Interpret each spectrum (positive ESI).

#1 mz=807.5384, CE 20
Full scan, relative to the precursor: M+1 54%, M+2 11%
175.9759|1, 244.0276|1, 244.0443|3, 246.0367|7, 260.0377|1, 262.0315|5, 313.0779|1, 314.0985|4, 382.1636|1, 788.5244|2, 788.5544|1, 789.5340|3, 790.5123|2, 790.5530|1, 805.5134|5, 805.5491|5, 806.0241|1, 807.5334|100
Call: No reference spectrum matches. No confident formula. Precursor loses NH3 to 790.5123, H2O to 789.5340. Retention 412 s.

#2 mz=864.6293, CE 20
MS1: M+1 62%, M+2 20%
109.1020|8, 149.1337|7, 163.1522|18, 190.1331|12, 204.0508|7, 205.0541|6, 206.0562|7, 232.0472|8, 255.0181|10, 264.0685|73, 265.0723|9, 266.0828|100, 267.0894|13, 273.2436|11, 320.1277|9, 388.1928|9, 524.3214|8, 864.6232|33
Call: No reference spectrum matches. No confident formula. Small ions: 109.1020 C8H13+. Retention 414 s.

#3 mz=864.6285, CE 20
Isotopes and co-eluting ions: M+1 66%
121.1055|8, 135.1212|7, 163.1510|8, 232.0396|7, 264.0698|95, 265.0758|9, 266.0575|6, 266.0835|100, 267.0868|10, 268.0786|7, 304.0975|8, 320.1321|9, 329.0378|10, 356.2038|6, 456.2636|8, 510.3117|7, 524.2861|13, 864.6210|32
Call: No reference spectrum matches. No confident formula. Retention 415 s.

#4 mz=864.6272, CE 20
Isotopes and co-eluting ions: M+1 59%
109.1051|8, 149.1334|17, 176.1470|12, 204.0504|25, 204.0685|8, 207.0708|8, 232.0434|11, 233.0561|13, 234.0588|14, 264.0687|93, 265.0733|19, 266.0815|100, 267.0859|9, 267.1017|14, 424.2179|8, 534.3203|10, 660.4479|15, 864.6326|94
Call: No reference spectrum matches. No confident formula. Small ions: 149.1334 C11H17+. Retention 416 s.

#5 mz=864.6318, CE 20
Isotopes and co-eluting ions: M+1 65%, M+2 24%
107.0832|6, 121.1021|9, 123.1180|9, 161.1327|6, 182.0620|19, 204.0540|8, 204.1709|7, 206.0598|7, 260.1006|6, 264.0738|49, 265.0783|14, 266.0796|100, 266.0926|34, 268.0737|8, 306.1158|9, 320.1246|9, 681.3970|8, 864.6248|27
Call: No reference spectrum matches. No confident formula. Small ions: 161.1327 C12H17+. Retention 416 s.

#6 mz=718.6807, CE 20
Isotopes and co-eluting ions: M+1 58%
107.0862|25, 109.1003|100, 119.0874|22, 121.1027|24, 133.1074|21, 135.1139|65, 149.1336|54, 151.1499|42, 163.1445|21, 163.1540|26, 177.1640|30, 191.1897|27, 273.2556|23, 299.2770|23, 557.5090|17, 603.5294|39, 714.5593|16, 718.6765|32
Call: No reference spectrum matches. No confident formula. Small ions: 149.1336 C11H17+, 107.0862 C8H11+. Retention 418 s.

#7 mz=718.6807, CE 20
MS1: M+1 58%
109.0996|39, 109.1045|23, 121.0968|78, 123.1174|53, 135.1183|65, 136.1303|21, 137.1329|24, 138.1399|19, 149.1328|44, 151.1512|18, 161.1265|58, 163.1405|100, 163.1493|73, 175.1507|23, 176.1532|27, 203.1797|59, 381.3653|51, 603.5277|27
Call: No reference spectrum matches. No confident formula. Small ions: 149.1328 C11H17+, 137.1329 C10H17+, 123.1174 C9H15+. Retention 418 s.

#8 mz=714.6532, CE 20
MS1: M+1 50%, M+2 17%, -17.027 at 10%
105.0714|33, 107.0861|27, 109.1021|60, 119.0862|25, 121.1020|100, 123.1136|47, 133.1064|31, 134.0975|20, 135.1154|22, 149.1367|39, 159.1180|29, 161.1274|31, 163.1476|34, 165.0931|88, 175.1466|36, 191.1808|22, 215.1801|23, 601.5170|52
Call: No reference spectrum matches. No confident formula. Small ions: 163.1476 C12H19+, 134.0975 C9H12N+, 119.0862 C9H11+, 109.1021 C8H13+, 107.0861 C8H11+. Retention 418 s.

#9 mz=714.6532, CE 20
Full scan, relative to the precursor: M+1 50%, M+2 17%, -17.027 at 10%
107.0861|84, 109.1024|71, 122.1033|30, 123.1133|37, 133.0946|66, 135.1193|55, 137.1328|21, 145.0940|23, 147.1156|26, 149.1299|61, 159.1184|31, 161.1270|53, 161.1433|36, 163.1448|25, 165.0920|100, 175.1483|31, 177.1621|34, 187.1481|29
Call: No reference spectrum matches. No confident formula. Small ions: 165.0920 C10H13O2+, 137.1328 C10H17+, 107.0861 C8H11+. Retention 419 s.

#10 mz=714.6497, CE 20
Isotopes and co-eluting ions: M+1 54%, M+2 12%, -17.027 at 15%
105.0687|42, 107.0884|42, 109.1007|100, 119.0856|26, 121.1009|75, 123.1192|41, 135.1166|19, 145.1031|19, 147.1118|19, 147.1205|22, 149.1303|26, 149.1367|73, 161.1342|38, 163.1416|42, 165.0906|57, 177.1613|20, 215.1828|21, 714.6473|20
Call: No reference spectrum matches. No confident formula. Small ions: 147.1118 C6H15N2O2+, 135.1166 C10H15+, 119.0856 C9H11+, 109.1007 C8H13+. Retention 419 s.

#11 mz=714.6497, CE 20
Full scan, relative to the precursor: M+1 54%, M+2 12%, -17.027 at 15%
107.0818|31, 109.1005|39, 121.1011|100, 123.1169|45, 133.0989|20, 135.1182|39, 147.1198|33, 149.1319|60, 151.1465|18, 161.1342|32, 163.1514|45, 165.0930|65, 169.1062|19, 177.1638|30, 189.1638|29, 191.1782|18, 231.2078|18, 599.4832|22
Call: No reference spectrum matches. No confident formula. Small ions: 149.1319 C11H17+, 123.1169 C9H15+, 109.1005 C8H13+. Retention 419 s.

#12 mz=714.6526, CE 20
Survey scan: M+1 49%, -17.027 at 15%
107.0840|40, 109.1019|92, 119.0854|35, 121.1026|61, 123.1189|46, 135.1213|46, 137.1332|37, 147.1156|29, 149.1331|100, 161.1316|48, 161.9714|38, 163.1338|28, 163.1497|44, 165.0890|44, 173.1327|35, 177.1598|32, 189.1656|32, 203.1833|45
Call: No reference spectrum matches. No confident formula. Small ions: 173.1327 C13H17+, 163.1338 C8H19O3+, 149.1331 C11H17+, 137.1332 C10H17+, 119.0854 C9H11+, 109.1019 C8H13+. Retention 420 s.

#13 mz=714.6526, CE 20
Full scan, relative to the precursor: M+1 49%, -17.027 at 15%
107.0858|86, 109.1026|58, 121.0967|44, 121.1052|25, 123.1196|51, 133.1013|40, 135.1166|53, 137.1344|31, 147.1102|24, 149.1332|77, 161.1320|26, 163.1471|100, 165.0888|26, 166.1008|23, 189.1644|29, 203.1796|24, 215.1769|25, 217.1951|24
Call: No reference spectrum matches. No confident formula. Small ions: 161.1320 C12H17+, 149.1332 C11H17+, 135.1166 C10H15+, 133.1013 C10H13+, 107.0858 C8H11+. Retention 420 s.

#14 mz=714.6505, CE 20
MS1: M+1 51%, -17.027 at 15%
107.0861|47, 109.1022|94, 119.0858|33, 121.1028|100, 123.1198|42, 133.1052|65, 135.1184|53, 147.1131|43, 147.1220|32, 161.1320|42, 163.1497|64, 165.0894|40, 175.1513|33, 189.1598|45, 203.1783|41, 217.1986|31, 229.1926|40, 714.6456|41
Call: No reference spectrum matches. No confident formula. Small ions: 161.1320 C12H17+, 119.0858 C9H11+, 109.1022 C8H13+, 107.0861 C8H11+. Retention 420 s.

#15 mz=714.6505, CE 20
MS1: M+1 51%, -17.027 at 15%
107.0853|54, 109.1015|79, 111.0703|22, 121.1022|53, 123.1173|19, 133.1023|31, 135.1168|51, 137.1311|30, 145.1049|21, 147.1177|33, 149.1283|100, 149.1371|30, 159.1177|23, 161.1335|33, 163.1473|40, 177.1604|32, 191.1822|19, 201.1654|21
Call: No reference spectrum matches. Candidate ion formulas, none certain: C45H84N3O3+ (score 0.32, explains 71%). Small ions: 161.1335 C12H17+, 159.1177 C12H15+, 149.1283 C6H17N2O2+, 147.1177 C11H15+, 135.1168 C10H15+, 133.1023 C10H13+, 123.1173 C9H15+, 109.1015 C8H13+, 107.0853 C8H11+. Retention 420 s.

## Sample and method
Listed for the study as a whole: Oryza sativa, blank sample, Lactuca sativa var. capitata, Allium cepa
Mass spectrometer: Waters Xevo G2 Q-Tof
This injection: organism: Ricinus communis; tissue: leaf, stem; growth med: soil (promix and vermiculite)
Data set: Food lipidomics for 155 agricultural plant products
